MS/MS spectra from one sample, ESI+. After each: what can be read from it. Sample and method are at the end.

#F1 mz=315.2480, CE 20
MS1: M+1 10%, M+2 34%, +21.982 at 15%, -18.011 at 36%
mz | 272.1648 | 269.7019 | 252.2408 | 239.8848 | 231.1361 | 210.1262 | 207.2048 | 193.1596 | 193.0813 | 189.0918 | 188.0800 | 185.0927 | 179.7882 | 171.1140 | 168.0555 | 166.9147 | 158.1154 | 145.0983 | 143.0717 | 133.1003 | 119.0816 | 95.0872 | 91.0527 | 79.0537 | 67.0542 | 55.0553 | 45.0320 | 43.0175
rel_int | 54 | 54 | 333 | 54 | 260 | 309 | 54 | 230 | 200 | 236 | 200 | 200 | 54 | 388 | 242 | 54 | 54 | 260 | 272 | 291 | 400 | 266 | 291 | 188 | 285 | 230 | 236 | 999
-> Ion formula probably C18H35O4+. A better scan would help confirm this. Estimated probability 0.80. Eluted at 673 s.
Candidates for C18H34O4 [M+H]+, with the chance of each: Dibutyl sebacate, CCCCOC(=O)CCCCCCCCC(=O)OCCCC: 6%; 10-octoxy-10-oxodecanoic acid, CCCCCCCCOC(=O)CCCCCCCCC(=O)O: 4%; something else: 90%

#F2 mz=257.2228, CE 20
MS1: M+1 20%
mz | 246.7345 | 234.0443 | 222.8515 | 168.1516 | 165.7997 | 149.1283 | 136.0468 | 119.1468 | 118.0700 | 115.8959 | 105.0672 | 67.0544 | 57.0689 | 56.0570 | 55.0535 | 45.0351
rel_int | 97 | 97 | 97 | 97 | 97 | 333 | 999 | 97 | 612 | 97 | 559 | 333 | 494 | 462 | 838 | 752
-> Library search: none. Formula: undetermined. Small ions: 67.0544 C5H7+, 57.0689 C4H9+, 55.0535 C4H7+, 45.0351 C2H5O+. Eluted at 683 s.

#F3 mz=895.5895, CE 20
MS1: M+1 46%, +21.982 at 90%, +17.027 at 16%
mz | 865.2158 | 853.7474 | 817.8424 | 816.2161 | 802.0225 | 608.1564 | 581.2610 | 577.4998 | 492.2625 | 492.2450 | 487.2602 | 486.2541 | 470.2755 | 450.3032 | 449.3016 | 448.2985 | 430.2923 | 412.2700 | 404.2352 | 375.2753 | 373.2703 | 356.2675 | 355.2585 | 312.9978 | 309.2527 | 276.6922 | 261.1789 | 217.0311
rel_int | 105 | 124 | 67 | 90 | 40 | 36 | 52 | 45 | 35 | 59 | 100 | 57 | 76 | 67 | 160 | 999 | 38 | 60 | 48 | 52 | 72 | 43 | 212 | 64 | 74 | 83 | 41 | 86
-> Ion formula probably C52H83N2O10+. A better scan would help confirm this. Estimated probability 0.77. Eluted at 687 s.

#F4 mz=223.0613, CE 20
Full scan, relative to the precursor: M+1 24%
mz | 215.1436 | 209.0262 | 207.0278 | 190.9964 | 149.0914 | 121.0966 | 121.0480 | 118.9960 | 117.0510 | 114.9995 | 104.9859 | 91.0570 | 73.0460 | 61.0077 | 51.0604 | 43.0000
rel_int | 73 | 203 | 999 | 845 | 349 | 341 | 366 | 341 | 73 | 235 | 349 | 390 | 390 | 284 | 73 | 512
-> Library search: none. Formula: undetermined. Neutral losses: C6H10O5 to 61.0077, C6H12O6 to 43.0000. Eluted at 703 s.

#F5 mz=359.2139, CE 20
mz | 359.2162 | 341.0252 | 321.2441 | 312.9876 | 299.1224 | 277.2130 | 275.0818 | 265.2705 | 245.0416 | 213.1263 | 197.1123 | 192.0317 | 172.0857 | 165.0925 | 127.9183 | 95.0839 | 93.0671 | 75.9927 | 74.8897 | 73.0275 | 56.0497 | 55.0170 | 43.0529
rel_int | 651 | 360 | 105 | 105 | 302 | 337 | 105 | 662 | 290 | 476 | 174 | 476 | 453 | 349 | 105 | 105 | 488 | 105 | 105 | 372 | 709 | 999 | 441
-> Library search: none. Formula: undetermined. Small ions: 73.0275 C3H5O2+, 56.0497 C3H6N+, 55.0170 C3H3O+, 43.0529 C3H7+. The spectrum may be mixed. Eluted at 725 s.

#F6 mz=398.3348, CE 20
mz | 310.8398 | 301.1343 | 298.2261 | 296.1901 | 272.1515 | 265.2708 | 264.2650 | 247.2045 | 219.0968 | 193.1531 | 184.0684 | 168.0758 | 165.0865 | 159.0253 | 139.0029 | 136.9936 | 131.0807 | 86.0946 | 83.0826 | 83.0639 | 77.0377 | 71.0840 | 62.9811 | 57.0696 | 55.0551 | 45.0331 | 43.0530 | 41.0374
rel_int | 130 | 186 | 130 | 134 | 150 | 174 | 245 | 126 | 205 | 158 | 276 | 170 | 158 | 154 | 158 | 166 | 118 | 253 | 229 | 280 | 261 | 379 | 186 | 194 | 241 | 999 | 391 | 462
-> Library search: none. Candidate ion formulas, none certain: C22H44N3O3+ 0.16. Small ions: 86.0946 C5H12N+, 71.0840 C5H11+, 57.0696 C4H9+, 55.0551 C4H7+, 45.0331 C2H5O+, 43.0530 C3H7+, 41.0374 C3H5+. Commonly read as 86.0946 (leucine or isoleucine immonium), though other structures fit. Eluted at 734 s.

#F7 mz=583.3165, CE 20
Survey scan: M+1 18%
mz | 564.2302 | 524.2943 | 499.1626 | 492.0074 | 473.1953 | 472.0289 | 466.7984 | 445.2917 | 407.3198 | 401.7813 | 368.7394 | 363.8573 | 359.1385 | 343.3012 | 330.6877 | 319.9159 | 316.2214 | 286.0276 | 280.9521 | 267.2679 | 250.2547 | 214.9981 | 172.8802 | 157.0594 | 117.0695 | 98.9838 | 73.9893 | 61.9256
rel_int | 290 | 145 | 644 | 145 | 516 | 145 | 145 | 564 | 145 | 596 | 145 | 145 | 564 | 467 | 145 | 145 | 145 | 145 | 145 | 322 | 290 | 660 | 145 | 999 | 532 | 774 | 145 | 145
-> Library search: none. Formula: undetermined. Eluted at 739 s.

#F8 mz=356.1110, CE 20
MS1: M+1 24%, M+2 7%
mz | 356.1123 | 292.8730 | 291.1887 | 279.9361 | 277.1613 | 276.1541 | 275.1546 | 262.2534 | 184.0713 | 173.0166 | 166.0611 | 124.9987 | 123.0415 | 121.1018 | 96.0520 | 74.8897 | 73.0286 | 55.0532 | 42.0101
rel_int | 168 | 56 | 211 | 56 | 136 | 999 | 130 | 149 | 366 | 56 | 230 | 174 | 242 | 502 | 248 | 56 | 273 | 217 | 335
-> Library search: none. Formula: undetermined. Neutral losses: SO3 to 276.1541. Small ions: 121.1018 C9H13+, 73.0286 C3H5O2+, 55.0532 C4H7+. Eluted at 742 s.

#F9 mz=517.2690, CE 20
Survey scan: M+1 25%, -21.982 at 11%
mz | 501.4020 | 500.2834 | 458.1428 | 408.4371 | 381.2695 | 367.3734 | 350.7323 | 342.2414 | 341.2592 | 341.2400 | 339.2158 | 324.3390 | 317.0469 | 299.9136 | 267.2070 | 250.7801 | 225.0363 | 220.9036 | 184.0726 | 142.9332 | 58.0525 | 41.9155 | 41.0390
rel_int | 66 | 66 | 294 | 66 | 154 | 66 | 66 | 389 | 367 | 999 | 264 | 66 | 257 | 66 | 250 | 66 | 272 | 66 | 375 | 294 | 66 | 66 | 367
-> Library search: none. Formula: undetermined. Neutral losses: C6H8O6 to 341.2400. Small ions: 41.0390 C3H5+. Eluted at 752 s.

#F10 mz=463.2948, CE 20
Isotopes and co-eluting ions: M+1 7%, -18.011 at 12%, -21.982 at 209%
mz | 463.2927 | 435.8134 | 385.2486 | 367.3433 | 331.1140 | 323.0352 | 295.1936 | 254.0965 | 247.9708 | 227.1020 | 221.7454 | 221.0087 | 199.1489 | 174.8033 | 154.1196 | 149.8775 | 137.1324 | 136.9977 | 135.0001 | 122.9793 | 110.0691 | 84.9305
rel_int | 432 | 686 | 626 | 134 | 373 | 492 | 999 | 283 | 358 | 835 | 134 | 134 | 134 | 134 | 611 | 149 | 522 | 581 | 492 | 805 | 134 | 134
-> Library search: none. Formula: undetermined. Neutral losses: C6H6 to 385.2486. Small ions: 137.1324 C10H17+. Eluted at 774 s.

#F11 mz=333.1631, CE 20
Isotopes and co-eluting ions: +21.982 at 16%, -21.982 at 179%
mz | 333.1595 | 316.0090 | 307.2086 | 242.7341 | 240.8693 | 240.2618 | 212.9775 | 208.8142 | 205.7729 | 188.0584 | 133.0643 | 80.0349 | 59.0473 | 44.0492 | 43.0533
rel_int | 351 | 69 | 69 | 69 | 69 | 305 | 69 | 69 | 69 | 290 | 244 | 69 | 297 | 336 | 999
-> Ion formula probably C17H26NaO5+. Another ion of the same compound would help confirm this. Estimated probability 0.68. Eluted at 777 s.

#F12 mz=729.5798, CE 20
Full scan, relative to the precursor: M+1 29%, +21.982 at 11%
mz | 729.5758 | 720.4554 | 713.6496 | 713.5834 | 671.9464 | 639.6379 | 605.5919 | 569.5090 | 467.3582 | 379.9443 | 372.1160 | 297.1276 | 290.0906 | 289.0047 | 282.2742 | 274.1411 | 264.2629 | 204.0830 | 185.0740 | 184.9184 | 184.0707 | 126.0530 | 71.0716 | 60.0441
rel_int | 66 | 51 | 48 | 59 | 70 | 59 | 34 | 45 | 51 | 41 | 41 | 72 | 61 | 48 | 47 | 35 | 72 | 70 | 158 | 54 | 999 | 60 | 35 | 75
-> Peaks explained: 184.0707 C5H15NO4P+, 126.0530 C6H8NO2+, 60.0441 C2H6NO+. Likely formula C41H81N2O6P ([M+H]+, ion C41H82N2O6P+). Estimated probability 0.75. Eluted at 788 s.

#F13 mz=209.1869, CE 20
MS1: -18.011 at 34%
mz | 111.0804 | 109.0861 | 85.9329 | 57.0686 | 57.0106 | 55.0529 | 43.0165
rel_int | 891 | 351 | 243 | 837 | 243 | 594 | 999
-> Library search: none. Candidate ion formulas, none certain: C14H25O+ 0.26. Small ions: 57.0686 C4H9+, 55.0529 C4H7+, 43.0165 C2H3O+. Eluted at 791 s.

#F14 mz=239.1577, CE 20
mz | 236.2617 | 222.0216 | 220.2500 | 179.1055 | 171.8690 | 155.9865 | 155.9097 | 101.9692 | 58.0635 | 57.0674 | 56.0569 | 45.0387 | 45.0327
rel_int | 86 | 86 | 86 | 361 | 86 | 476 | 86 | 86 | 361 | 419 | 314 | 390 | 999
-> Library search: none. Formula: undetermined. Small ions: 58.0635 C3H8N+, 45.0327 C2H5O+. Eluted at 798 s.

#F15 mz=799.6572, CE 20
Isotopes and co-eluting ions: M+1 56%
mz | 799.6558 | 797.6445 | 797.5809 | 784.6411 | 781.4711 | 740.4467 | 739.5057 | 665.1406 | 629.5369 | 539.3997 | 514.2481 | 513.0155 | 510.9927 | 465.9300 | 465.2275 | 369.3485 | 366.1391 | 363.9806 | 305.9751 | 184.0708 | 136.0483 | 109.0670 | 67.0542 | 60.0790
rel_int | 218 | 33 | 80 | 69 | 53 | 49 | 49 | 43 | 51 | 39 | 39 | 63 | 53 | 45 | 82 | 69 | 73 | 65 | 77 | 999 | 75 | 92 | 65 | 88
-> Lipid SM 41:2;O2 (C46H91N2O6P, [M+H]+); chains and positions are not fixed. A better scan would help confirm this. Estimated probability 0.91. Eluted at 822 s.

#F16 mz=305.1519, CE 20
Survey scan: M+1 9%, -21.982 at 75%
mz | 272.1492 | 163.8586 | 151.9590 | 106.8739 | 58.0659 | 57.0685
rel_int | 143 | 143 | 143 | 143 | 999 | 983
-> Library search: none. Formula: undetermined. Small ions: 58.0659 C3H8N+, 57.0685 C4H9+. Eluted at 830 s.

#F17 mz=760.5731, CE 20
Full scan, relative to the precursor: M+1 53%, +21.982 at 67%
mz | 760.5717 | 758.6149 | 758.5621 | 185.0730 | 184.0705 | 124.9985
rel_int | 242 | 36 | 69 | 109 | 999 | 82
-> Likely formula C42H82NO8P ([M+H]+, ion C42H83NO8P+). A better scan would help confirm this. Estimated probability 0.72. Eluted at 830 s.

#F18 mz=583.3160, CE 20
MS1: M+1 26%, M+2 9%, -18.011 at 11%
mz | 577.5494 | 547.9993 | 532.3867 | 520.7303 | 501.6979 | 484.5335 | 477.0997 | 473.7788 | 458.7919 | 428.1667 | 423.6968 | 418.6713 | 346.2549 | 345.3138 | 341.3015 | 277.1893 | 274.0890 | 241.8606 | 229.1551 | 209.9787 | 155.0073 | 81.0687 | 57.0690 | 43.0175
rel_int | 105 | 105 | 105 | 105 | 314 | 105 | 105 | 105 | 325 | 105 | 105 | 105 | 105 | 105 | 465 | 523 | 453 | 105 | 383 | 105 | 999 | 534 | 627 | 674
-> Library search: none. Formula: undetermined. Small ions: 57.0690 C4H9+, 43.0175 C2H3O+. Eluted at 832 s.

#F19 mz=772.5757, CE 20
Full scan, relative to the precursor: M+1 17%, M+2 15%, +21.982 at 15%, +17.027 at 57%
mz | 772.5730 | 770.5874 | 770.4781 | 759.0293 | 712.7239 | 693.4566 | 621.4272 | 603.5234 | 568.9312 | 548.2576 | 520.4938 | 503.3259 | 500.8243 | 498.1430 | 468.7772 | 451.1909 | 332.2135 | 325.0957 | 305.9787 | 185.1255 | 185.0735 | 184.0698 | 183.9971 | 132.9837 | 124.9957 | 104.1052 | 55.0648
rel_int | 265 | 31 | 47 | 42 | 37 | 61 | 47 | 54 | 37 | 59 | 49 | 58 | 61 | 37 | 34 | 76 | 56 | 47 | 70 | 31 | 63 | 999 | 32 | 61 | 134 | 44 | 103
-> Ion formula probably C43H83NO8P+. Eluted at 836 s.

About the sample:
Sample origin: Homo sapiens
MS platform: Bruker TIMS tof MS
Run details: extract: untreated raw urine; material: urine; chromatography: Reversed phase; Bruker Intensity Solo 1.8 C18-2 (2.1 × 100 mm 1.8 μm 90 Å); sample source: Urine; factor: Metabolite peak Area
Data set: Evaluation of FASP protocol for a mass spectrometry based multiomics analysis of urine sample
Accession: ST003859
